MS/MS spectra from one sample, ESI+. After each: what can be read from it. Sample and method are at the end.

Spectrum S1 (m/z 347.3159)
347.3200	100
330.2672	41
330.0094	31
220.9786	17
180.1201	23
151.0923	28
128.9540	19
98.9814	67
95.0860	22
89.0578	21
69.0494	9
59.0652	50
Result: Best ion formula, uncertain: C20H43O4+. This ion alone may not settle the call. Retention time: 163 s.

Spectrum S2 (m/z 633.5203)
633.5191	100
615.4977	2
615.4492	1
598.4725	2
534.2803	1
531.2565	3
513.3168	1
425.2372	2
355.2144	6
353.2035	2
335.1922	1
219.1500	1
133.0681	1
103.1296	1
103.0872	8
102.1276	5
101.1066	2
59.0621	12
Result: Composition C38H69N2O5+; not identified further. This ion alone may not settle the call. Retention time: 164 s.

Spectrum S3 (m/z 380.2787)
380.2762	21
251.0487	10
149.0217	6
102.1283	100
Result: By mass alone: 102.1283 C6H16N+. Tentative formulas, best first: C22H38NO4+ (score 0.19, explains 29%). Retention time: 166 s.

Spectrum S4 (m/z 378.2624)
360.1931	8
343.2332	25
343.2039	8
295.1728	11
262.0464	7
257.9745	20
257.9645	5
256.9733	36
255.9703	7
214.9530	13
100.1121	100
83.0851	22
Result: By mass alone: 100.1121 C6H14N+, 83.0851 C6H11+. Retention time: 169 s.

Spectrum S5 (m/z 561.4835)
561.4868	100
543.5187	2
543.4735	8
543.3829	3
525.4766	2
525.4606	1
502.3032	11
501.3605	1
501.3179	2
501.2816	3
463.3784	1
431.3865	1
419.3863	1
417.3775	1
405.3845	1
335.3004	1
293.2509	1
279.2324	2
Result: Losses from the precursor: H2O to 543.4735. Retention time: 172 s.

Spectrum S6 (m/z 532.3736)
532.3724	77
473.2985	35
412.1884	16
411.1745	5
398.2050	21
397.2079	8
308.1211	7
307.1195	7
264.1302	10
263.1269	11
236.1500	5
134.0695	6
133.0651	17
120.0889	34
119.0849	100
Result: Losses from the precursor: C3H9N to 473.2985. By mass alone: 119.0849 C9H11+. Retention time: 175 s.

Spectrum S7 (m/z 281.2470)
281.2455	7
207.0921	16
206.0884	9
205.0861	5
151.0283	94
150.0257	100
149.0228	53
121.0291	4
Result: Best ion formula, uncertain: C18H33O2+. This ion alone may not settle the call. Some main peaks are unassigned, so the spectrum may be mixed. Retention time: 176 s.

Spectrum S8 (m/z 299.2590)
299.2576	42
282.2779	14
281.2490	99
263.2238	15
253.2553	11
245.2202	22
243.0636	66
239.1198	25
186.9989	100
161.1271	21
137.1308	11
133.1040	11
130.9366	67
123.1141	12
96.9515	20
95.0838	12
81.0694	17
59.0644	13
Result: Composition C18H35O3+; not identified further. This scan alone may not settle the call. Some main peaks are unassigned, so the spectrum may be mixed. Retention time: 176 s.

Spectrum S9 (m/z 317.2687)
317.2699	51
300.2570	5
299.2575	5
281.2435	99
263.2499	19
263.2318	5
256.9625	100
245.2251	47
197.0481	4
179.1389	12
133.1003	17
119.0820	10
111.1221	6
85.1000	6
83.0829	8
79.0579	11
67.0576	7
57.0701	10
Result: Composition C18H37O4+; not identified further. Retention time: 176 s.

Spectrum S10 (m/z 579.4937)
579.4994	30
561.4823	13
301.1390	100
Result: Losses from the precursor: H2O to 561.4823. Tentative formulas, best first: C31H67N2O7+ (score 0.79, explains 69%). If right, neutral C31H66N2O7, [M+H]+. Retention time: 177 s.

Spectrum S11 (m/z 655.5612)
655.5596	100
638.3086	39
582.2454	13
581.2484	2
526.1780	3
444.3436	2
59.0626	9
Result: Best ion formula, uncertain: C38H75N2O6+. This ion alone may not settle the call. Retention time: 178 s.

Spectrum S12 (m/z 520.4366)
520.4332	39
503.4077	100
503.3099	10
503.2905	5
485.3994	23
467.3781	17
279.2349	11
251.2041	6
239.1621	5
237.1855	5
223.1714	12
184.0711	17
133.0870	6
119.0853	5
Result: Losses from the precursor: H2O + NH3 to 485.3994. Tentative formulas, best first: C32H58NO4+ (score 0.84, explains 48%). If right, neutral C32H54O4, [M+NH4]+. Assuming C32H58NO4+: fragment formulas: 503.4077 C32H55O4+, 485.3994 C32H53O3+, 237.1855 C15H25O2+, 119.0853 C9H11+. Retention time: 180 s.

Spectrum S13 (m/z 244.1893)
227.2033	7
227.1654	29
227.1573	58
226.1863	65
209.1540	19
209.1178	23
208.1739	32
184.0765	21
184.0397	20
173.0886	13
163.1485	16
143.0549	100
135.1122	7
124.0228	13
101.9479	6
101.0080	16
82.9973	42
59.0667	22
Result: Not annotated. Retention time: 181 s.

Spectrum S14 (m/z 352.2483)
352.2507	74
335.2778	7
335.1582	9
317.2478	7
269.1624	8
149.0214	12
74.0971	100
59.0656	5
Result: By mass alone: 74.0971 C4H12N+. Tentative formulas, best first: C20H34NO4+ (score 0.57, explains 45%). Retention time: 181 s.

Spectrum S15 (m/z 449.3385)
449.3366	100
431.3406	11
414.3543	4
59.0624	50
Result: Best ion formula, uncertain: C26H45N2O4+. This ion alone may not settle the call. Retention time: 181 s.

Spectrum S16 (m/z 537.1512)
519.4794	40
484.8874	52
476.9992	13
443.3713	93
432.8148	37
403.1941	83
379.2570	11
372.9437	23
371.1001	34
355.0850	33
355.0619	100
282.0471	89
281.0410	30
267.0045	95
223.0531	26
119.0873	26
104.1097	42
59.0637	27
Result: Likely siloxane background ion. This scan alone may not settle the call. Retention time: 182 s.

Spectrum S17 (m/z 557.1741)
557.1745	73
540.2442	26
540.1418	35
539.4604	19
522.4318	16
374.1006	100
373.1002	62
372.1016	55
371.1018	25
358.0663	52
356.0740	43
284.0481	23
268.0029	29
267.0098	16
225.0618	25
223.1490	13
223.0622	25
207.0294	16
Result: No annotation. Retention time: 182 s.

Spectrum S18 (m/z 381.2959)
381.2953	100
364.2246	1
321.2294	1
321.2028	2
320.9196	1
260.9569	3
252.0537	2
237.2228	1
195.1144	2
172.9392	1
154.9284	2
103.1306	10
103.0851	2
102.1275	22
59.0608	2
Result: By mass alone: 102.1275 C6H16N+, 59.0608 C2H7N2+. Retention time: 183 s.

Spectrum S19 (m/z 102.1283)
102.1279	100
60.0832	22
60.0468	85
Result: Best ion formula, uncertain: C6H16N+. Retention time: 186 s.

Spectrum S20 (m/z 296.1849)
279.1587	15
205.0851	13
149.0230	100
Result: [M+NH4]+ of C16H22O4; probably Dibutyl phthalate, CCCCOC(=O)c1ccccc1C(=O)OCCCC or a near isomer. Class: Benzene and substituted derivatives. Retention time: 191 s.
Peak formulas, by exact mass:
149.0230 C8H5O3+ (loss of C8H21NO)
279.1587 C16H23O4+ (loss of NH3)
Candidates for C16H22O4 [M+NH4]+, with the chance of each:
Dibutyl phthalate, CCCCOC(=O)c1ccccc1C(=O)OCCCC (0.45)
Diisobutyl phthalate, CC(C)COC(=O)c1ccccc1C(=O)OCC(C)C (0.03)
something else (0.52)

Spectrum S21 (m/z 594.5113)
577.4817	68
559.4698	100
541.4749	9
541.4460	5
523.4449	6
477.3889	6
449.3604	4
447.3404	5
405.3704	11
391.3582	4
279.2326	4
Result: C36H68NO5+; most likely C36H64O5 as [M+NH4]+. No structure assigned. Retention time: 195 s.
Peak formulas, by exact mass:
279.2326 C18H31O2+
391.3582 C26H47O2+
405.3704 C27H49O2+ (loss of C9H19NO3)
449.3604 C28H49O4+ (loss of C8H19NO)
559.4698 C36H63O4+ (loss of H2O + NH3)
577.4817 C36H65O5+ (loss of NH3)

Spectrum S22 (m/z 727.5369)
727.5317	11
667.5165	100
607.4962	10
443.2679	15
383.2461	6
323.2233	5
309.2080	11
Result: Losses from the precursor: C2H4O2 to 667.5165. Tentative formulas, best first: C40H76N2O7P+ (score 0.40, explains 100%). Retention time: 195 s.

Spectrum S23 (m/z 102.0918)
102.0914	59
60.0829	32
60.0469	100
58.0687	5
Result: Best ion formula, uncertain: C5H12NO+. Retention time: 196 s.

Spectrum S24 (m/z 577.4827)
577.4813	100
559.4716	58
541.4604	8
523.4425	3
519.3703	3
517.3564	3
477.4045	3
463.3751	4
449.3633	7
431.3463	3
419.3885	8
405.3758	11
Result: Best ion formula, uncertain: C36H65O5+. This scan alone may not settle the call. Retention time: 197 s.
Peak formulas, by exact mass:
419.3885 C28H51O2+ (loss of C8H14O3)
449.3633 C28H49O4+ (loss of C8H16O)
541.4604 C36H61O3+ (loss of 2 H2O)
559.4716 C36H63O4+ (loss of H2O)
577.4813 C36H65O5+ precursor
Candidates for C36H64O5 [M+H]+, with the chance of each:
CC1CC(C)(C)C2CCC3(C)C(CCC4C5(C)CCC(C(C)C(O)CC(O)C(O)C(O)CO)C5CCC43C)C2(C)C1 (0.11)
CCCCCCCCCCCC1CCC(C2CCC(CC(O)CCCCCCCCCCC3=CC(C)OC3=O)O2)O1 (0.08)
COCC(O)CC1CCCC(C2CCC(C)C3C(O)C4C(C)C5(C)C(O)C(C(C)O)C(C)CC5(C)CC4(C)CC23)C1 (0.06)
CCOC(O)CC1CCC(C2CCC(C)C3C(O)C4C(C)C5(C)C(O)C(C(C)O)C(C)CC5(C)CC4(C)CC23)CC1 (0.04)
something else (0.71)

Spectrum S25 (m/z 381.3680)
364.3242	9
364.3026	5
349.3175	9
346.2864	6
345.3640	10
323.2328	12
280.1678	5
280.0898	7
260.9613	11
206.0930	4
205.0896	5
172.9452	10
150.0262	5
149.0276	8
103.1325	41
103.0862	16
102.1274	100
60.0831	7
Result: By mass alone: 103.0862 C4H11N2O+, 102.1274 C6H16N+. Retention time: 199 s.

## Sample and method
Method: QTOF positive mode
Run type: pooled QC
Data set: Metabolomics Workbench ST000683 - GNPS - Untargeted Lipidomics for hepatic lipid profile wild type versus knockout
